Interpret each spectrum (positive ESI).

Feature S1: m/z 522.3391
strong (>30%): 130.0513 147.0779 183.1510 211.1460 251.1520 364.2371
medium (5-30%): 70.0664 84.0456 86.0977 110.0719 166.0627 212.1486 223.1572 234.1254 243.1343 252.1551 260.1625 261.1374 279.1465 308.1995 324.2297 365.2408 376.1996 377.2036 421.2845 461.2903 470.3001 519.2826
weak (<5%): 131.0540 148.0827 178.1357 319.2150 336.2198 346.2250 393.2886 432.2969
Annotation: Low-mass fragments fit 86.0977 C5H12N+, 84.0456 C4H6NO+, 70.0664 C4H8N+. Possible markers: 86.0977 (leucine or isoleucine immonium). It comes off at 256 s.

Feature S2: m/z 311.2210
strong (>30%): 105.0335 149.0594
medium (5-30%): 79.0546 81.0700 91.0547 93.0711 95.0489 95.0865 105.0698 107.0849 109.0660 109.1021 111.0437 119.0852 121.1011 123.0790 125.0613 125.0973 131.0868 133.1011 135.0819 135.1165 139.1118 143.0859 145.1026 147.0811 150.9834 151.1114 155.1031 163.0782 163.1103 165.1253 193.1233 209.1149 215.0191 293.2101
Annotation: Precursor loses H2O to 293.2101. Fragment formulas: 293.2101 C18H29O3+, 149.0594 C9H9O2+, 105.0335 C7H5O+, 91.0547 C7H7+. Likely formula C18H30O4 ([M+H]+, ion C18H31O4+). (p = 0.83). It comes off at 297 s.

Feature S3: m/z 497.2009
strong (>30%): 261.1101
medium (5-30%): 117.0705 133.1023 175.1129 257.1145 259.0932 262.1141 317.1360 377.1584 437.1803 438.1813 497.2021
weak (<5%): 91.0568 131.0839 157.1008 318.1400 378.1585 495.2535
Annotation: Reads as metal adduct ion. (p = 0.51). It comes off at 286 s.

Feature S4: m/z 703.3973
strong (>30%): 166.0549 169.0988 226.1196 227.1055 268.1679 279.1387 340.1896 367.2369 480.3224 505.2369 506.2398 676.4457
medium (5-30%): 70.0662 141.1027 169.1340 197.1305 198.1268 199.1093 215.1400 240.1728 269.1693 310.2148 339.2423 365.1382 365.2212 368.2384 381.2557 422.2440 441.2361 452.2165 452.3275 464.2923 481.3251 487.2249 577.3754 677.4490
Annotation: Low-mass fragments fit 70.0662 C4H8N+. It comes off at 234 s.

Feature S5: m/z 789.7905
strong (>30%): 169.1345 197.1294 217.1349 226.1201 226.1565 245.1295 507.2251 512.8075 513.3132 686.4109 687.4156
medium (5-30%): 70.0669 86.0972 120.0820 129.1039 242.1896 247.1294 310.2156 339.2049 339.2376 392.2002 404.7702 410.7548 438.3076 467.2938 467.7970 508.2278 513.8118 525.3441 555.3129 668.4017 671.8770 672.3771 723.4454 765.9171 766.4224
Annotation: Low-mass fragments fit 86.0972 C5H12N+, 70.0669 C4H8N+. Possible markers: 86.0972 (leucine or isoleucine immonium), 70.0669 (proline immonium). It comes off at 268 s.

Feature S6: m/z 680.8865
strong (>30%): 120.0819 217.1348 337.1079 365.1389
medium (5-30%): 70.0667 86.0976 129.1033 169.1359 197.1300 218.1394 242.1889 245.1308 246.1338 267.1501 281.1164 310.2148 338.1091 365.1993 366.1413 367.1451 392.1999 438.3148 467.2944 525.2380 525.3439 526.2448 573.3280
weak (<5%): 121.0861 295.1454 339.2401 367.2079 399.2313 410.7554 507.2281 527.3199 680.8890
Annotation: Low-mass fragments fit 169.1359 C9H17N2O+, 86.0976 C5H12N+, 70.0667 C4H8N+. It comes off at 247 s.

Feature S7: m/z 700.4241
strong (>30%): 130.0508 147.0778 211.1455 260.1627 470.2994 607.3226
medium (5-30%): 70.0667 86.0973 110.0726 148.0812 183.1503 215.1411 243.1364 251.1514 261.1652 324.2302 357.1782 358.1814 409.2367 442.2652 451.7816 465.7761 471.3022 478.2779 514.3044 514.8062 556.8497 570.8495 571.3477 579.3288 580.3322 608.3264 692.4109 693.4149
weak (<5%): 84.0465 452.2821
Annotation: Low-mass fragments fit 86.0973 C5H12N+, 70.0667 C4H8N+. Possible markers: 86.0973 (leucine or isoleucine immonium). It comes off at 263 s.

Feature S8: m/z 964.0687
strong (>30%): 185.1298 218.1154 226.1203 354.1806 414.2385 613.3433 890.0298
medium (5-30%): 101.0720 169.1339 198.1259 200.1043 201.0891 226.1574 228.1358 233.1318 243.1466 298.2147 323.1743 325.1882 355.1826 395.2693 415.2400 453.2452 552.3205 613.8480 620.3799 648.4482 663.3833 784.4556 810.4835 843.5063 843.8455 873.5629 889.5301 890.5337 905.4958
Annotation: Low-mass fragments fit 101.0720 C4H9N2O+. It comes off at 258 s.

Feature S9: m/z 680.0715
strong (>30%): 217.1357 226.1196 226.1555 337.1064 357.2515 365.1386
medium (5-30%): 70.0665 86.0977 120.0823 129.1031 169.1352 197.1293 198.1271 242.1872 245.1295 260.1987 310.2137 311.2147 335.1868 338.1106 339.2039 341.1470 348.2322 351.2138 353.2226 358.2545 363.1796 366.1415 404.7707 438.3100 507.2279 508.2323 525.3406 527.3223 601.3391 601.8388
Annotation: Low-mass fragments fit 86.0977 C5H12N+, 70.0665 C4H8N+. It comes off at 259 s.

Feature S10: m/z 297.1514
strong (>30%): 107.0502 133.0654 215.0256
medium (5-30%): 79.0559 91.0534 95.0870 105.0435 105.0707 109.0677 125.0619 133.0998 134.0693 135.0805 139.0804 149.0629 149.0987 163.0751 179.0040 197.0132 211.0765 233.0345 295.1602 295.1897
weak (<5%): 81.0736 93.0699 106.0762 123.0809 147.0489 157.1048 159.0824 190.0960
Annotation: Likely formula C19H20O3 ([M+H]+, ion C19H21O3+). This scan alone may not settle the call. (p = 0.76). It comes off at 250 s.

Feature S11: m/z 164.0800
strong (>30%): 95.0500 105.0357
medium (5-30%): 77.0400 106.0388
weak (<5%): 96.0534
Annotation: Ion formula C10H11O2+; adduct and structure open. What was isolated is the M+1 isotope of that ion. (p = 0.91). It comes off at 268 s.

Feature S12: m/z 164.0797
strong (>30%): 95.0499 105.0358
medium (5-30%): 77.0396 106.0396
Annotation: Best ion formula, uncertain: C10H11O2+. What was isolated is the M+1 isotope of that ion. It comes off at 274 s.

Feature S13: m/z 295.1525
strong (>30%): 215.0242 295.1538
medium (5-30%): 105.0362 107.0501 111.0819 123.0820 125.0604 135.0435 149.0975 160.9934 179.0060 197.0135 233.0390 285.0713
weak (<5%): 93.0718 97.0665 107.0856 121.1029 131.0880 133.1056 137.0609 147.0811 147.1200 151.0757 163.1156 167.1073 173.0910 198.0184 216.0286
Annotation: Low-mass fragments fit 121.1029 C9H13+, 93.0718 C7H9+. It comes off at 237 s.

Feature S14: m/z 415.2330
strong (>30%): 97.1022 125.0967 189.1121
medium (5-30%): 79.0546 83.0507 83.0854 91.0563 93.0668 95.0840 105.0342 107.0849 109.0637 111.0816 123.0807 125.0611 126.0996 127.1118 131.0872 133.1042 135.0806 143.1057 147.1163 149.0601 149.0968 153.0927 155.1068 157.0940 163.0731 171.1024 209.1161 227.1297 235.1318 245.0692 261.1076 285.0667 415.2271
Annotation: Fragment formulas: 227.1297 C12H19O4+, 189.1121 C9H17O4+, 171.1024 C9H15O3+, 125.0967 C8H13O+, 107.0849 C8H11+, 97.1022 C7H13+. Best ion formula, uncertain: C21H35O8+. (p = 0.67). It comes off at 290 s.

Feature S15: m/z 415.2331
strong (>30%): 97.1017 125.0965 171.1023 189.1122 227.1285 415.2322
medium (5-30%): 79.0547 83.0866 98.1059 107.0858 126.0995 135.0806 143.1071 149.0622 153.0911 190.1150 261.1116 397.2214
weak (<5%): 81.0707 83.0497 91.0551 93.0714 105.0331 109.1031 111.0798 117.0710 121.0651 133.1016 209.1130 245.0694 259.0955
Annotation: Main product ions: 189.1122 C9H17O4+, 125.0965 C8H13O+, 97.1017 C7H13+. Best ion formula, uncertain: C21H35O8+. (p = 0.67). It comes off at 289 s.

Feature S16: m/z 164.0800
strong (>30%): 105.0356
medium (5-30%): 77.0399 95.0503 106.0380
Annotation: Ion formula C10H11O2+; adduct and structure open. What was isolated is the M+1 isotope of that ion. (p = 0.91). It comes off at 267 s.

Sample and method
Species: Homo sapiens
Mass spectrometer: maXis
Preparation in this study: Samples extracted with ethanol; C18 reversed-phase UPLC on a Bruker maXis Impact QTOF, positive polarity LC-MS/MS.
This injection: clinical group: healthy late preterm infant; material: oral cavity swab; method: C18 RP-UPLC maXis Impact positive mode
